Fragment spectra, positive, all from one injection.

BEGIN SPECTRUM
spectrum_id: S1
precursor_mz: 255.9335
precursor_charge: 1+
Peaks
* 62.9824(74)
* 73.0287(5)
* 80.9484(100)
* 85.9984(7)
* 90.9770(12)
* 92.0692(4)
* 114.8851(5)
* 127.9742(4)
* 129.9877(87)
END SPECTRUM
Likely inorganic or metal-containing ion. (p = 0.80). Elutes at 736 s.

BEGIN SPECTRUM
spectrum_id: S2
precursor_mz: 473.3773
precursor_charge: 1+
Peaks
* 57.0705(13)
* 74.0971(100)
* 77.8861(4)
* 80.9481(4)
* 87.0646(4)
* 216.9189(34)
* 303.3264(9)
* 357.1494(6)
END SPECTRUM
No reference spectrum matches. No confident formula. Fragments with one fitting formula: 74.0971 C4H12N+, 57.0705 C4H9+. Elutes at 737 s.

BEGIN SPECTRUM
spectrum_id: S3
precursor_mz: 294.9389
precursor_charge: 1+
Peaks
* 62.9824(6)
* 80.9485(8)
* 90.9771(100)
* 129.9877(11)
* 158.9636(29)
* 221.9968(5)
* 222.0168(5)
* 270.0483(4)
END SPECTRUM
Likely inorganic or metal-containing ion. (p = 0.80). Elutes at 738 s.

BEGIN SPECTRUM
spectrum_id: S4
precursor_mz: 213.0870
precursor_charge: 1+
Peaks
* 73.0290(100) C3H5O2+
* 141.0660(71) C6H9N2O2+ (C3H4O2 lost)
* 167.0816(5) C8H11N2O2+ (CH2O2 lost)
* 213.0870(42) precursor
END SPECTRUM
Ion C9H13N2O4+, likely [M+H]+ of C9H12N2O4; structure open. (p = 0.84). Elutes at 738 s.
Possible structures for C9H12N2O4 [M+H]+ (probability): 3-[3-(2-carboxyethyl)imidazol-3-ium-1-yl]propanoic acid, O=C([O-])CC[n+]1ccn(CCC(=O)O)c1 (0.15); not listed (0.85)

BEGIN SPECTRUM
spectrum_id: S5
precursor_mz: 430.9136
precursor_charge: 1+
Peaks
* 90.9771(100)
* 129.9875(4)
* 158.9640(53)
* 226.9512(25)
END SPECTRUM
Reads as salt cluster ion (C6H6O12Na7+). (p = 0.84). Elutes at 738 s.

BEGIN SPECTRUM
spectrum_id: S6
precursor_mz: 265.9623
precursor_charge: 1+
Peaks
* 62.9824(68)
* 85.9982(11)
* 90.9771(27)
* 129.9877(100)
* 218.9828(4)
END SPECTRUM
Likely inorganic or metal-containing ion. (p = 0.80). Elutes at 738 s.

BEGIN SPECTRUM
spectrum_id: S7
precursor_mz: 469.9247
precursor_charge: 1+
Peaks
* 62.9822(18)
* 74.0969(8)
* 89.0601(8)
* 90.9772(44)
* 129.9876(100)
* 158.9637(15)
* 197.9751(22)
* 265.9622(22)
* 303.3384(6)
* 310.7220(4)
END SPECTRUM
Likely inorganic or metal-containing ion. (p = 0.80). Elutes at 739 s.

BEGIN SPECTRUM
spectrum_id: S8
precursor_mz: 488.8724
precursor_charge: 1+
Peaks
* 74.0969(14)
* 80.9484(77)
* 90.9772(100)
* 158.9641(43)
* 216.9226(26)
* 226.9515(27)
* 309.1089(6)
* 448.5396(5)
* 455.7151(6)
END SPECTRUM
Likely inorganic or metal-containing ion. (p = 0.80). Elutes at 741 s.

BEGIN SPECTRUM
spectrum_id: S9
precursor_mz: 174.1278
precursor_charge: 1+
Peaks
* 73.0290(11)
* 84.0813(3) C5H10N+ (C7H6 lost)
* 102.0916(9)
* 118.0651(8) C8H8N+ (C4H8 lost)
* 132.0811(23) C9H10N+ (C3H6 lost)
* 144.0807(4) C10H10N+ (C2H6 lost)
* 145.0888(6) C10H11N+•
* 146.0972(3) C10H12N+ (C2H4 lost)
* 159.1043(6) C11H13N+•
* 174.1277(100) precursor
END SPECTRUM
[M+H]+ of C12H15N, probably 2,2,4-Trimethyl-1,2-dihydroquinoline, CC1=CC(C)(C)Nc2ccccc21. Likely class: Quinolines and derivatives. (p = 0.76). Elutes at 741 s.
Possible structures for C12H15N [M+H]+ (probability): 2,2,4-Trimethyl-1,2-dihydroquinoline, CC1=CC(C)(C)Nc2ccccc21 (0.76); not listed (0.24)

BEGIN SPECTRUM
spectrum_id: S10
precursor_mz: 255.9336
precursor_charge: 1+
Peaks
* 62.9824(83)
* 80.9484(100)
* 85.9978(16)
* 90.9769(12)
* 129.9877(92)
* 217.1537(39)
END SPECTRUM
Likely inorganic or metal-containing ion. (p = 0.80). Elutes at 742 s.

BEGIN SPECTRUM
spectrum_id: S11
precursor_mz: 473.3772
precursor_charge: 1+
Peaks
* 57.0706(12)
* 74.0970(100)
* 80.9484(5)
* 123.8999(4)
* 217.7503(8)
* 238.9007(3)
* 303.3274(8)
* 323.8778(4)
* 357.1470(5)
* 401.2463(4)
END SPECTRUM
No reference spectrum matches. Formula candidates: C26H53N2O3S+ (score 0.09, explains 32%). Fragments with one fitting formula: 74.0970 C4H12N+. Elutes at 742 s.

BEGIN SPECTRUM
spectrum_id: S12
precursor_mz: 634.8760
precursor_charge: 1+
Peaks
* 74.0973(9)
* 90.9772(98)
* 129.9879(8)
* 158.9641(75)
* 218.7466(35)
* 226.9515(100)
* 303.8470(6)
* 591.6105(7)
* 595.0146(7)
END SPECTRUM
Likely inorganic or metal-containing ion. (p = 0.80). Elutes at 743 s.

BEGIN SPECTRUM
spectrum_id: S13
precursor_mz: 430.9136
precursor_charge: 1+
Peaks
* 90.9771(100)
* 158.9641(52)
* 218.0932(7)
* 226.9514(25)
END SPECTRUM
Reads as salt cluster ion (C6H6O12Na7+). (p = 0.84). Elutes at 743 s.

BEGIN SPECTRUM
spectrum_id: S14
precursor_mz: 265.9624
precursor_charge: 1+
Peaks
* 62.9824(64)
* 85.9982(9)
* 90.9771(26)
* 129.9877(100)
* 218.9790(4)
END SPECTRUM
Likely inorganic or metal-containing ion. (p = 0.80). Elutes at 744 s.

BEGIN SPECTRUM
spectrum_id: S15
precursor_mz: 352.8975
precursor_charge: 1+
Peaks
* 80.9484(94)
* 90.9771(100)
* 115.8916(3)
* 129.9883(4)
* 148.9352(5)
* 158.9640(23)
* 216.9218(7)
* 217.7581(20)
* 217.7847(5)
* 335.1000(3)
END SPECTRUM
Likely inorganic or metal-containing ion. (p = 0.80). Elutes at 744 s.

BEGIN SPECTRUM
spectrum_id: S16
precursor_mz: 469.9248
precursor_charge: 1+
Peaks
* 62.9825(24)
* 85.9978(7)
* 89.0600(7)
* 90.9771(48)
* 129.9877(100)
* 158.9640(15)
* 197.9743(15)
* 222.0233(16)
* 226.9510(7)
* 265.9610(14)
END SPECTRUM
Likely inorganic or metal-containing ion. (p = 0.80). Elutes at 744 s.

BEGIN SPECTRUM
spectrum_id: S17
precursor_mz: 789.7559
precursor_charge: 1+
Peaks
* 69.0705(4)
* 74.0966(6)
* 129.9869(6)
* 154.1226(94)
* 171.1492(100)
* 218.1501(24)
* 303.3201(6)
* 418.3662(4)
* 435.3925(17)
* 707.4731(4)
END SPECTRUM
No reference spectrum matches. No confident formula. Fragments with one fitting formula: 171.1492 C9H19N2O+, 154.1226 C9H16NO+, 74.0966 C4H12N+. Elutes at 745 s.

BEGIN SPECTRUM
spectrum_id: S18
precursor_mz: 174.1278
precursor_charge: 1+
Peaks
* 73.0292(10)
* 84.0811(3) C5H10N+ (C7H6 lost)
* 102.0918(11)
* 118.0653(7) C8H8N+ (C4H8 lost)
* 132.0809(20) C9H10N+ (C3H6 lost)
* 144.0810(2) C10H10N+ (C2H6 lost)
* 145.0882(4) C10H11N+•
* 158.0960(3) C11H12N+ (CH4 lost)
* 159.1044(5) C11H13N+•
* 174.1278(100) precursor
END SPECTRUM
[M+H]+ of C12H15N, probably 2,2,4-Trimethyl-1,2-dihydroquinoline, CC1=CC(C)(C)Nc2ccccc21. Likely class: Quinolines and derivatives. (p = 0.76). Elutes at 746 s.
Possible structures for C12H15N [M+H]+ (probability): 2,2,4-Trimethyl-1,2-dihydroquinoline, CC1=CC(C)(C)Nc2ccccc21 (0.76); not listed (0.24)

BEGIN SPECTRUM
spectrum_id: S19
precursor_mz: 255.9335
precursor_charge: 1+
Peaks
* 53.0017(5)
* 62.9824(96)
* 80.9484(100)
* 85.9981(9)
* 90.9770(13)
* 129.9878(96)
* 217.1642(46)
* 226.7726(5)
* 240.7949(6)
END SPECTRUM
Likely inorganic or metal-containing ion. (p = 0.80). Elutes at 747 s.

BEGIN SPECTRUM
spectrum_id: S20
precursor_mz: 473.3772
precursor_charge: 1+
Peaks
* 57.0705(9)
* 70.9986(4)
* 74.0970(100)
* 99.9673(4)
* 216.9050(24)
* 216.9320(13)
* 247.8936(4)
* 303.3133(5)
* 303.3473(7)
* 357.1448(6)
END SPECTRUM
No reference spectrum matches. Formula candidates: C26H53N2O3S+ (score 0.15, explains 35%). Fragments with one fitting formula: 74.0970 C4H12N+, 57.0705 C4H9+. Elutes at 748 s.

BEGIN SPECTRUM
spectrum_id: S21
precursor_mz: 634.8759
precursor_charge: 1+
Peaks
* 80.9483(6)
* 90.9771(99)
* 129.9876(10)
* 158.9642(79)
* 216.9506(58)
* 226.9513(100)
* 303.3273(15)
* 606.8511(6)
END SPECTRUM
Likely inorganic or metal-containing ion. (p = 0.80). Elutes at 748 s.

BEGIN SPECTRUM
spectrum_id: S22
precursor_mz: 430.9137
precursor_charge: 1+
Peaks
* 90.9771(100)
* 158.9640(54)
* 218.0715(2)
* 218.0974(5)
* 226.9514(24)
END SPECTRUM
Reads as salt cluster ion (C6H6O12Na7+). (p = 0.84). Elutes at 749 s.

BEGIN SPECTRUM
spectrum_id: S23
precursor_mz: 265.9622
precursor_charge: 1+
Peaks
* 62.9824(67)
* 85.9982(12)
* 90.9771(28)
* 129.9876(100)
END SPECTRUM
Likely inorganic or metal-containing ion. (p = 0.80). Elutes at 749 s.

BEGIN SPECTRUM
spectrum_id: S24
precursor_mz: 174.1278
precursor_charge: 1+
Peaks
* 57.0706(3) C4H9+
* 73.0291(11)
* 84.0812(2) C5H10N+ (C7H6 lost)
* 102.0916(9)
* 118.0652(6) C8H8N+ (C4H8 lost)
* 132.0809(20) C9H10N+ (C3H6 lost)
* 144.0805(5) C10H10N+ (C2H6 lost)
* 145.0884(4) C10H11N+•
* 159.1043(7) C11H13N+•
* 174.1276(100) precursor
END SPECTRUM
[M+H]+ of C12H15N, probably 2,2,4-Trimethyl-1,2-dihydroquinoline, CC1=CC(C)(C)Nc2ccccc21. Likely class: Quinolines and derivatives. (p = 0.75). Elutes at 751 s.
Possible structures for C12H15N [M+H]+ (probability): 2,2,4-Trimethyl-1,2-dihydroquinoline, CC1=CC(C)(C)Nc2ccccc21 (0.75); not listed (0.25)

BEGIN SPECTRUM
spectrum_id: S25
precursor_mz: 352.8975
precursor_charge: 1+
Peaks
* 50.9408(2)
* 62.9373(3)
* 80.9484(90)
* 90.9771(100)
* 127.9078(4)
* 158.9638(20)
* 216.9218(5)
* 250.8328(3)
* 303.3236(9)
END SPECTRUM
Likely inorganic or metal-containing ion. (p = 0.80). Elutes at 752 s.

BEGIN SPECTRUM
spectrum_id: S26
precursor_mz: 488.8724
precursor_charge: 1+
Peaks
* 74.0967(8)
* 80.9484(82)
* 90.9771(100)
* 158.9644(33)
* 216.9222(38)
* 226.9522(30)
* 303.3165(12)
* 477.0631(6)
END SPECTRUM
Likely inorganic or metal-containing ion. (p = 0.80). Elutes at 752 s.

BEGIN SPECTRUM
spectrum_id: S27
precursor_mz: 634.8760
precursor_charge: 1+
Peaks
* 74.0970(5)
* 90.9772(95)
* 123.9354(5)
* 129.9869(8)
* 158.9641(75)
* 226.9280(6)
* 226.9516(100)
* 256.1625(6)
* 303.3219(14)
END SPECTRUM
Likely inorganic or metal-containing ion. (p = 0.80). Elutes at 754 s.

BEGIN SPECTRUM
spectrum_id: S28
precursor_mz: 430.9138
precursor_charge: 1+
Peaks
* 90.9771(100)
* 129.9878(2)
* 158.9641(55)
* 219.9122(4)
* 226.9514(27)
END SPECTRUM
Reads as salt cluster ion (C6H6O12Na7+). (p = 0.84). Elutes at 754 s.

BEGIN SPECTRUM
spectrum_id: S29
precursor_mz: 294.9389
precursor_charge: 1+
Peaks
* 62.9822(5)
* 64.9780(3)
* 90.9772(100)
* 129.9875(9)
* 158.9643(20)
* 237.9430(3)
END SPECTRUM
Likely inorganic or metal-containing ion. (p = 0.80). Elutes at 754 s.

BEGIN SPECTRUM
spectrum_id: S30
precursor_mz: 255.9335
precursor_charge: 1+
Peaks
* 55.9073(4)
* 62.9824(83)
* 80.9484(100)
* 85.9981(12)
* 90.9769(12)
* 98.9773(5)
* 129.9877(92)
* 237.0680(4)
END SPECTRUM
Likely inorganic or metal-containing ion. (p = 0.80). Elutes at 755 s.

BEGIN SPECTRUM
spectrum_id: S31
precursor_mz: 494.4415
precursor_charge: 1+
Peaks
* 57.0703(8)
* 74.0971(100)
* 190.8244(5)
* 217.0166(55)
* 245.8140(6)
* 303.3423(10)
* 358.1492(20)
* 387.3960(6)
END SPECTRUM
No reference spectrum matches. No confident formula. Fragments with one fitting formula: 74.0971 C4H12N+, 57.0703 C4H9+. Elutes at 756 s.

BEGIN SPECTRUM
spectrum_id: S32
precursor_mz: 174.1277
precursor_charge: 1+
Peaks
* 57.0705(2) C4H9+
* 73.0291(12)
* 84.0813(2) C5H10N+ (C7H6 lost)
* 102.0916(11)
* 118.0653(4) C8H8N+ (C4H8 lost)
* 132.0809(23) C9H10N+ (C3H6 lost)
* 145.0886(3) C10H11N+•
* 158.0965(2) C11H12N+ (CH4 lost)
* 159.1040(8) C11H13N+•
* 174.1277(100) precursor
END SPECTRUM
[M+H]+ of C12H15N, probably 2,2,4-Trimethyl-1,2-dihydroquinoline, CC1=CC(C)(C)Nc2ccccc21. Likely class: Quinolines and derivatives. (p = 0.76). Elutes at 757 s.
Possible structures for C12H15N [M+H]+ (probability): 2,2,4-Trimethyl-1,2-dihydroquinoline, CC1=CC(C)(C)Nc2ccccc21 (0.76); not listed (0.24)

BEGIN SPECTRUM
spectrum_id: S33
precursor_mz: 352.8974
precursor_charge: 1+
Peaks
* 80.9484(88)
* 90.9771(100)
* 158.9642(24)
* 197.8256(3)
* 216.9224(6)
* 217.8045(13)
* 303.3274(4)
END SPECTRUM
Likely inorganic or metal-containing ion. (p = 0.80). Elutes at 757 s.

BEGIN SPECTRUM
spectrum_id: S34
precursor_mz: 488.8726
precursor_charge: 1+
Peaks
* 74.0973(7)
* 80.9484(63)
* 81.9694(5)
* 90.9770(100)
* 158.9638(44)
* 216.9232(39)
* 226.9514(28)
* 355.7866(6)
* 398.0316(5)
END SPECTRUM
Likely inorganic or metal-containing ion. (p = 0.80). Elutes at 759 s.

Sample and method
Source given for the study: environmental samples
Acquired on: Q Exactive
Material: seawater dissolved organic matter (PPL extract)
Setting: CTD cast seawater
Method: LC-MS/MS positive mode, Q Exactive
Study: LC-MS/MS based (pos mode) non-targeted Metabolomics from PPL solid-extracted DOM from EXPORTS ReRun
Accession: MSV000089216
